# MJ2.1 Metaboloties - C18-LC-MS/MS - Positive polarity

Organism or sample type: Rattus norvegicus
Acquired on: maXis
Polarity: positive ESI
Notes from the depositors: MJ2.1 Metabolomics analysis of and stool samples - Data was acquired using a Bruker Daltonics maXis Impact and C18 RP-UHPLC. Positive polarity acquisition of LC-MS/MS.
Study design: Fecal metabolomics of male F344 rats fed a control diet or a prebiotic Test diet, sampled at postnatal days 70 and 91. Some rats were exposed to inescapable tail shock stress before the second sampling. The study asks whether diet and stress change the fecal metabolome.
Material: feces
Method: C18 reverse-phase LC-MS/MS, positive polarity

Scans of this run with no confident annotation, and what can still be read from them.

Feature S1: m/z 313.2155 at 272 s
LARGE: m/z 81.0700 [C6H9+], 95.0855 [C7H11+], 119.0855 [C9H11+], 133.1009 [C10H13+], 142.1590, 145.1012 [C11H13+], 157.1017 [C12H13+], 159.1167 [C12H15+], 171.1167 [C13H15+], 173.1326 [C13H17+], 185.1326 [C14H17+], 205.0947, 214.1004, 249.1637 [C19H21+ (loss of C2H8O2)], 267.1742 [C19H23O+ (loss of C2H6O)], 313.2152 [precursor]
SMALL: m/z 85.0649 [C5H9O+], 91.0541 [C7H7+], 93.0700 [C7H9+], 105.0696 [C8H9+], 107.0857 [C8H11+], 109.1012 [C8H13+], 121.1009 [C9H13+], 131.9743, 199.1481 [C15H19+], 207.1176, 213.1632 [C16H21+], 223.1054
Result: Ion formula probably C21H29O2+. (p = 0.81)

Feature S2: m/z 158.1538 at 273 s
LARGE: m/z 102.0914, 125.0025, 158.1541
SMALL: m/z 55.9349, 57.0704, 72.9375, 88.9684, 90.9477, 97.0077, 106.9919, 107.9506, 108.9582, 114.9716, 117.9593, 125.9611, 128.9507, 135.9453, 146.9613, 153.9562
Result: Likely formula C9H19NO ([M+H]+, ion C9H20NO+).

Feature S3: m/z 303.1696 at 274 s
LARGE: m/z 243.1492 [C15H19N2O+ (loss of C2H4O2)], 303.1696 [precursor]
SMALL: m/z 124.0760 [C7H10NO+], 148.0760 [C9H10NO+], 166.0863 [C9H12NO2+], 215.1182, 230.1419, 244.1525, 285.1586, 287.1395
Result: Tentatively CCC1=C(C)C(=O)NC1=Cc1[nH]c(C)c(CCC(=O)O)c1C or a related isomer (C17H22N2O3, [M+H]+). Likely class: Tetrapyrroles and derivatives. (p = 0.51).
Ranked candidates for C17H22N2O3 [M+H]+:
CCC1=C(C)C(=O)NC1=Cc1[nH]c(C)c(CCC(=O)O)c1C (20%)
CCC1=C(CC)C(=Cc2[nH]cc(CCC(=O)O)c2C)NC1=O (4%)
CCC1=C(C)C(=O)NC1=Cc1cc(C)c(CCCC(=O)O)[nH]1 (3%)
not listed (73%)

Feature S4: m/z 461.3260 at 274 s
LARGE: m/z 67.0547 [C5H7+], 69.0703 [C5H9+], 81.0701 [C6H9+], 85.0648 [C5H9O+], 93.0699 [C7H9+], 95.0855 [C7H11+], 105.0698 [C8H9+], 107.0857 [C8H11+], 109.1013 [C8H13+], 119.0859 [C9H11+], 121.1012 [C9H13+], 133.1011 [C10H13+], 145.1012 [C11H13+], 147.1168 [C11H15+], 159.1173 [C12H15+], 169.1013 [C13H13+], 173.0960 [C12H13O+], 183.1172 [C14H15+], 201.1275 [C14H17O+], 251.1788 [C19H23+], 269.1898 [C19H25O+], 291.1596 [C17H23O4+], 315.1964 [C20H27O3+], 407.2578, 425.2625, 425.3157, 443.3218, 461.3263 [precursor]
Result: Ion formula probably C28H45O5+. (p = 0.83)

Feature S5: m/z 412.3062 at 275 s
LARGE: m/z 341.2479 [C23H33O2+ (loss of H9NO3)], 359.2578 [C23H35O3+ (loss of 2 H2O + NH3)]
SMALL: m/z 81.0701, 95.0858 [C7H11+], 107.0856 [C8H11+], 109.1010 [C8H13+], 121.1013 [C9H13+], 133.1012, 145.1008, 147.1162, 159.1171 [C12H15+], 171.1166 [C13H15+], 199.1481 [C15H19+], 213.1271 [C15H17O+], 213.1639 [C16H21+], 231.1386, 247.1689, 270.0756, 281.2259 [C21H29+], 298.0704, 323.2373 [C23H31O+ (loss of H11NO4)], 342.2508, 354.1340, 395.2924
Result: Tentatively Norcholic acid, CC(CC(=O)O)C1CCC2C3C(O)CC4CC(O)CCC4(C)C3CC(O)C12C (C23H38O5, [M+NH4]+). Likely class: Steroids and steroid derivatives. (p = 0.53).
Ranked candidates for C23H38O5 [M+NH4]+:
Norcholic acid, CC(CC(=O)O)C1CCC2C3C(O)CC4CC(O)CCC4(C)C3CC(O)C12C (53%)
CC(CCC(=O)O)C1CCC2C1C(O)CC1C2C(O)CC2CC(O)CCC21C (8%)
CC(CCC(=O)O)C1CCC2C3C(O)CC4CC(O)CCC4C3CC(O)C12C (5%)
Noravicholic acid, CC(CC(=O)O)C1C(O)CC2C3C(O)CC4CC(O)CCC4(C)C3CCC21C (4%)
CC(CCC(=O)O)C1C(O)CC2C1CCC1C2C(O)CC2CC(O)CCC21C (4%)
not listed (26%)

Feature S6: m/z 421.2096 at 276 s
LARGE: m/z 315.1672 [C16H24N2NaO3+], 421.2101 [precursor]
SMALL: m/z 81.0701 [C6H9+], 95.0856 [C7H11+], 121.1013 [C9H13+], 145.1011 [C11H13+], 148.0729 [C7H11NNaO+], 316.1699, 351.2317, 367.2632, 369.2424, 403.2885
Result: Ion formula probably C23H30N2NaO4+. (p = 0.76)

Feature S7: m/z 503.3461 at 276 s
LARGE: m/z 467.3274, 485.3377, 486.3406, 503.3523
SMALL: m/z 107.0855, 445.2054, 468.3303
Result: Ranked ion formulas (unconfirmed): C29H47N2O5+ (73% of fragment height). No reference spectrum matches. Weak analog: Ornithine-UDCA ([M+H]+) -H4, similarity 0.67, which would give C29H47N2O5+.

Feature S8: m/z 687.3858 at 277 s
LARGE: m/z 337.1776 [C20H26NaO3+], 355.1880 [C20H28NaO4+]
SMALL: m/z 59.0592, 69.9524, 138.8390, 180.1033, 196.7890, 355.2460 [C18H36NaO5+], 356.1929, 379.8471, 442.0817, 485.0238, 500.4896
Result: Ion formula probably C40H56NaO8+. Another ion of the same compound would help confirm this. (p = 0.61)

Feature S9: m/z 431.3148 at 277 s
LARGE: m/z 69.0701 [C5H9+], 81.0701 [C6H9+], 93.0699 [C7H9+], 95.0857 [C7H11+], 105.0698 [C8H9+], 107.0855 [C8H11+], 109.1013 [C8H13+], 119.0853 [C9H11+], 121.1011 [C9H13+], 123.1168 [C9H15+], 131.0857 [C10H11+], 133.1017 [C10H13+], 135.1171 [C10H15+], 145.1009 [C11H13+], 147.1168 [C11H15+], 157.1011 [C12H13+], 159.1169 [C12H15+], 161.1323 [C12H17+], 165.1272 [C11H17O+], 171.1166 [C13H15+], 185.1329 [C14H17+], 193.1219 [C12H17O2+], 199.1476 [C15H19+], 213.1647 [C16H21+], 275.1638 [C17H23O3+], 395.2962 [C27H39O2+ (loss of 2 H2O)], 413.3094, 431.3176 [precursor]
Result: Composition C27H43O4+; not identified further. Likely class: Steroids and steroid derivatives. (p = 1.00)

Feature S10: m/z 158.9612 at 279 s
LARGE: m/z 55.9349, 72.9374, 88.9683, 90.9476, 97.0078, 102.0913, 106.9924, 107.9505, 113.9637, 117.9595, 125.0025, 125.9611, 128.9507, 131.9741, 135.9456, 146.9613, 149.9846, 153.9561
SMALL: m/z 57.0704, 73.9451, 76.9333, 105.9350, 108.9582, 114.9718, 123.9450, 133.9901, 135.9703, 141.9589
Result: Reads as inorganic or metal-containing ion. (p = 0.80)

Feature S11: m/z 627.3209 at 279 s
LARGE: m/z 126.0913 [C7H12NO+], 150.0914 [C9H12NO+], 166.0687 [C9H12NS+], 168.0478 [C8H10NOS+], 168.1022 [C9H14NO2+], 210.0579 [C10H12NO2S+], 275.1751 [C16H23N2O2+], 293.1855 [C16H25N2O3+], 335.1417 [C17H23N2O3S+]
SMALL: m/z 83.0858, 108.0805 [C7H10N+], 225.7475, 233.1637, 436.2532, 627.3204 [precursor]
Result: Likely formula C33H46N4O6S ([M+H]+, ion C33H47N4O6S+). (p = 0.81)

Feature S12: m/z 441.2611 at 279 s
LARGE: m/z 441.2608 [precursor]
SMALL: m/z 67.0545 [C5H7+], 81.0699 [C6H9+], 93.0701 [C7H9+], 95.0853 [C7H11+], 105.0696 [C8H9+], 107.0853 [C8H11+], 109.1014 [C8H13+], 111.8859, 119.0860 [C9H11+], 131.0849 [C10H11+], 133.1014 [C10H13+], 149.0962 [C10H13O+], 159.1172 [C12H15+], 169.1005 [C13H13+], 175.1124 [C12H15O+], 215.2263, 223.1495, 287.2003 [C19H27O2+], 346.0587, 405.2773, 423.2501 [C25H36NaO4+ (loss of H2O)]
Result: Ion formula probably C25H38NaO5+. (p = 0.65)

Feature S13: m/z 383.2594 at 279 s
LARGE: m/z 243.1380 [C16H19O2+], 365.2477 [C25H33O2+ (loss of H2O)], 383.2584 [precursor]
SMALL: m/z 69.0705 [C5H9+], 81.0699 [C6H9+], 93.0701 [C7H9+], 95.0857 [C7H11+], 99.0810 [C6H11O+], 101.0597 [C5H9O2+], 105.0694 [C8H9+], 107.0856 [C8H11+], 109.1008 [C8H13+], 119.0856 [C9H11+], 123.0806 [C8H11O+], 143.0858 [C11H11+], 145.1013 [C11H13+], 147.1165 [C11H15+], 157.1015 [C12H13+], 171.1169 [C13H15+], 183.1167 [C14H15+], 197.1335 [C15H17+], 207.0349, 209.1325 [C16H17+], 235.2022, 249.1635 [C19H21+], 265.1964 [C20H25+], 283.1687 [C19H23O2+], 347.2348
Result: Ion formula probably C25H35O3+. (p = 0.80)

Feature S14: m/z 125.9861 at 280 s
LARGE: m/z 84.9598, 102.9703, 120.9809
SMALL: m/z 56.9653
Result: Reads as calcium adduct ion (CaC3H4NO2+). (p = 0.65)

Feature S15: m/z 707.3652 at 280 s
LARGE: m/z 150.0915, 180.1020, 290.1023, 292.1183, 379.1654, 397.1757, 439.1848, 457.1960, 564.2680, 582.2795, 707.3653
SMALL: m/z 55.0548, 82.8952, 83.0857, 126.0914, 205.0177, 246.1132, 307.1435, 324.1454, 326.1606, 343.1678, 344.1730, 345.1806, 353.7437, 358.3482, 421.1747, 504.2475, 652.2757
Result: Small ions: 150.0915 C9H12NO+, 126.0914 C7H12NO+, 83.0857 C6H11+, 55.0548 C4H7+. Formula: undetermined. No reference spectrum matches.

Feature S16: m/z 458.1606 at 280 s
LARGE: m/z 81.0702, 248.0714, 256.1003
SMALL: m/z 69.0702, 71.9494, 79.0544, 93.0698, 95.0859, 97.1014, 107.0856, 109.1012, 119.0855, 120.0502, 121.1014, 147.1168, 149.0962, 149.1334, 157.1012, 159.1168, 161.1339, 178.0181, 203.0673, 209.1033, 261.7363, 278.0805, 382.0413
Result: Small ions: 149.0962 C10H13O+, 121.1014 C9H13+, 119.0855 C9H11+, 109.1012 C8H13+, 107.0856 C8H11+, 93.0698 C7H9+, 81.0702 C6H9+. Formula: undetermined. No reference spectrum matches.

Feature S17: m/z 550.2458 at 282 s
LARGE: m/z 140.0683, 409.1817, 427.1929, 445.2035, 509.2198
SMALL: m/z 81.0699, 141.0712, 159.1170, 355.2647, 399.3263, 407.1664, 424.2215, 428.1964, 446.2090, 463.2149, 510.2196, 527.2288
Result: Small ions: 159.1170 C12H15+, 81.0699 C6H9+. Formula: undetermined. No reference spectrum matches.

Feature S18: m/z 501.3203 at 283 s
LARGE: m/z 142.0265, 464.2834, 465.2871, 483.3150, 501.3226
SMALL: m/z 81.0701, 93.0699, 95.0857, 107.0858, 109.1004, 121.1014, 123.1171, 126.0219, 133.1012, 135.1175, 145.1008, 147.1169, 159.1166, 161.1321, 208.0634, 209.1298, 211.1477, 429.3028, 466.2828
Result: Small ions: 161.1321 C12H17+, 159.1166 C12H15+, 147.1169 C11H15+, 145.1008 C11H13+, 135.1175 C10H15+, 133.1012 C10H13+, 123.1171 C9H15+, 121.1014 C9H13+, 107.0858 C8H11+, 95.0857 C7H11+, 93.0699 C7H9+, 81.0701 C6H9+. Formula: undetermined. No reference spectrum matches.

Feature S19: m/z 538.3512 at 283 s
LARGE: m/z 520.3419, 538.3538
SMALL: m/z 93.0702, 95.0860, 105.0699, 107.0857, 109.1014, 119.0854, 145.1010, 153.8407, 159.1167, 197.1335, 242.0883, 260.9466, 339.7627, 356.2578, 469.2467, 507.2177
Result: Precursor loses H2O to 520.3419. Small ions: 159.1167 C12H15+, 145.1010 C11H13+, 119.0854 C9H11+, 109.1014 C8H13+, 107.0857 C8H11+, 105.0699 C8H9+, 95.0860 C7H11+, 93.0702 C7H9+. Formula: undetermined. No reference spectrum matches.
